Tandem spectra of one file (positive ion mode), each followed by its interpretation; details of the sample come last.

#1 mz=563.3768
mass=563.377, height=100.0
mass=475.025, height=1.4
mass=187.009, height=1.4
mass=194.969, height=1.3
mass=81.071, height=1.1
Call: Tentative composition C27H56NaO10+. Another ion of the same compound would help confirm this. tR 0.1 min.

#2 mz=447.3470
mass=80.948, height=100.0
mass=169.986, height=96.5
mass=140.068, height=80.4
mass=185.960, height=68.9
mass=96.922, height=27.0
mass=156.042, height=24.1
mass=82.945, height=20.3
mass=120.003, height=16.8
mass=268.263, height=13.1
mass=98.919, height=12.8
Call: Tentative composition C28H47O4+. tR 0.6 min.

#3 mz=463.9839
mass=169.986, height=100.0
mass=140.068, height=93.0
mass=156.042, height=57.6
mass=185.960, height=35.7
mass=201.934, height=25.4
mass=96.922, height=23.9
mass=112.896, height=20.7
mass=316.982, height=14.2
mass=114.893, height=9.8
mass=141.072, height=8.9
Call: Likely inorganic or metal-containing ion. Estimated probability 0.80. tR 0.6 min.

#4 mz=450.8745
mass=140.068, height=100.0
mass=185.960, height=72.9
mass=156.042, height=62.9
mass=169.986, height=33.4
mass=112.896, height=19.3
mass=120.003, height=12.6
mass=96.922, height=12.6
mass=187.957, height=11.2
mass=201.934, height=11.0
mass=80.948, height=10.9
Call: Likely inorganic or metal-containing ion. Estimated probability 0.80. tR 0.6 min.

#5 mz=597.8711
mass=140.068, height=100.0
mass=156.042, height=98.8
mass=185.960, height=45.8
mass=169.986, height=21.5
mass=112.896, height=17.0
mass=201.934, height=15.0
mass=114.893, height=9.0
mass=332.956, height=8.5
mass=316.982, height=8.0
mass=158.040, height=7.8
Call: Likely inorganic or metal-containing ion. Estimated probability 0.65. tR 0.7 min.

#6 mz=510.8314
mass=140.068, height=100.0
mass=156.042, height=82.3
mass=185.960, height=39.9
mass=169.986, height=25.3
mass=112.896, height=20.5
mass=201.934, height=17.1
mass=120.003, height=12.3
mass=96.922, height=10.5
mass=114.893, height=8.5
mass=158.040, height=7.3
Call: Likely inorganic or metal-containing ion. Estimated probability 0.80. tR 0.7 min.

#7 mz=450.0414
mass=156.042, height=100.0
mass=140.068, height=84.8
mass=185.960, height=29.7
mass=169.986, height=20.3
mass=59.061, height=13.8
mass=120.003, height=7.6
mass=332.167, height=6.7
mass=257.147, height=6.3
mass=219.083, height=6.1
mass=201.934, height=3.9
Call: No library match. Tentative formulas, best first: C14H22NNaO8PS2+ (75% of fragment height). tR 0.8 min.

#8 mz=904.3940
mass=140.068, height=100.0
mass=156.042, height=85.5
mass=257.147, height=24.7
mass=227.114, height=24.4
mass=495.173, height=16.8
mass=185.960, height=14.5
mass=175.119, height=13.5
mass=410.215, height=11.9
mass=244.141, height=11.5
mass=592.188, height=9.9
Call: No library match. No confident formula. tR 0.8 min.

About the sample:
Organism or sample type: Bathymodiolus azoricus
Acquired on: Q Exactive
Preparation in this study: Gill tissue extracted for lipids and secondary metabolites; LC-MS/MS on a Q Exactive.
Sample metadata: material: gill tissue
Project: Bathymodiolus comp
